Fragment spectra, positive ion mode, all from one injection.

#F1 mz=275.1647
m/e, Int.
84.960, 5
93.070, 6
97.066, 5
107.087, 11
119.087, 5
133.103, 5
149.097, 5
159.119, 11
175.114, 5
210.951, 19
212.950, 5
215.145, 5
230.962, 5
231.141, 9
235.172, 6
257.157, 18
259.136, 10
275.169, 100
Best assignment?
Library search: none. Formula: undetermined. By mass alone: 149.097 C10H13O+, 119.087 C9H11+, 107.087 C8H11+, 93.070 C7H9+. tR 3.3 min.

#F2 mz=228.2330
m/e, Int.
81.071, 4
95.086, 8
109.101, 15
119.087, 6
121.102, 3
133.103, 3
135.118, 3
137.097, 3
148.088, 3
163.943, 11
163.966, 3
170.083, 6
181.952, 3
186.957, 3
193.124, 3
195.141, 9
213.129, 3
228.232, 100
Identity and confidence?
Composition C14H30NO+; not identified further. A better scan would help confirm this. tR 3.3 min.

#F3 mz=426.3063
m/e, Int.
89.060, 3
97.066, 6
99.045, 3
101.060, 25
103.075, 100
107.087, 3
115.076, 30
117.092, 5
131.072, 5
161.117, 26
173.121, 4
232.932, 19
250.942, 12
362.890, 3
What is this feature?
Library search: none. Tentative formulas, best first: C20H44NO8+ (74% of fragment height); C24H44NO3S+ (74% of fragment height). Top candidate: [M+NH4]+ of C20H40O8. By mass alone: 97.066 C6H9O+. tR 3.3 min.

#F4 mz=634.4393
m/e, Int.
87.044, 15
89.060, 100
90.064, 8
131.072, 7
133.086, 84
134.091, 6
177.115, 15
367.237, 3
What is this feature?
Main product ions: 133.086 C6H13O3+, 89.060 C4H9O2+, 87.044 C4H7O2+. Ion formula probably C29H64NO13+. tR 3.3 min.
Possible structures for C29H60O13 [M+NH4]+ (probability): CC(CO)OCC(C)OCC(C)OCC(C)OCC(C)OCCOCCOCCOCCOCCOCCOCCO (in silico): 13% | CCC(C)COCCOCCOCCOCCOCCOCCOCCOCCOCCOCCOCCOCCO: 4% | something else: 83%

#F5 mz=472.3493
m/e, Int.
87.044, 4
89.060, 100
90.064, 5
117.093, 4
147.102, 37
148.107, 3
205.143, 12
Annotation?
Peaks explained: 205.143 C10H21O4+, 147.102 C7H15O3+, 89.060 C4H9O2+. C22H50NO9+; most likely C22H46O9 as [M+NH4]+. No structure assigned. Likely class: Organooxygen compounds. tR 3.3 min.
Possible structures for C22H46O9 [M+NH4]+ (probability): CC(CO)OCC(C)OCC(C)OCC(C)OCC(C)OCC(C)OCCOCCO (in silico): 14% | something else: 86%

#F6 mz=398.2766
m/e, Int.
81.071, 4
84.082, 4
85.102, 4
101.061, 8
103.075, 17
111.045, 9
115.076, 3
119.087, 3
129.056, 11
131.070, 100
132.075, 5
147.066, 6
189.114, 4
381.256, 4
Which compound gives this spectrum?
C18H40NO8+; most likely C18H36O8 as [M+NH4]+. No structure assigned. A better scan would help confirm this. tR 3.3 min.
Possible structures for C18H36O8 [M+NH4]+ (probability): CC(O)COC(C)COC(C)COC(C)COC(C)COC(C)C(=O)O (in silico): 11% | CC(O)COC(C)COC(C)COC(C)C(=O)OC(C)COC(C)CO: 4% | something else: 85%

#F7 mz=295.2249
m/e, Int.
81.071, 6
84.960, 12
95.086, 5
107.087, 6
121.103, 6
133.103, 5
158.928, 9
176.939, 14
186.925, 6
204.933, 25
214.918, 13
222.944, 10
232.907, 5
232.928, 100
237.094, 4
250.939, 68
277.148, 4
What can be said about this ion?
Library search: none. Formula: undetermined. By mass alone: 95.086 C7H11+, 81.071 C6H9+. tR 3.3 min.

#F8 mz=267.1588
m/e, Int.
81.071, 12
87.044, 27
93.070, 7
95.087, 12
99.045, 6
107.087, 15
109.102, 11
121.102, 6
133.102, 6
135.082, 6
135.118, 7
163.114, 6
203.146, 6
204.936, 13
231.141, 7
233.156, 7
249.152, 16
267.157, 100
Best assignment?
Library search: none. Formula: undetermined. Losses from the precursor: C5H8O4 to 135.118. By mass alone: 135.118 C10H15+, 109.102 C8H13+, 95.087 C7H11+, 87.044 C4H7O2+, 81.071 C6H9+. tR 3.3 min.

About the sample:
Sample origin: Zea mays with Bacillus subtilis
Instrument: Q-Exactive
Study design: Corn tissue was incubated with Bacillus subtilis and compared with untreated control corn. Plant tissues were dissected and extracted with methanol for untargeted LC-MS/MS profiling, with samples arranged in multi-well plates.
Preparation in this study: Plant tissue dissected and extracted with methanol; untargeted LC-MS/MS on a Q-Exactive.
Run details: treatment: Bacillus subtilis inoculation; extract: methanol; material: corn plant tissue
Title: Corn-Bacillus Interaction V
Keywords: Metabolomics, LC-MS/MS, Corn, Plant Microbe interaction
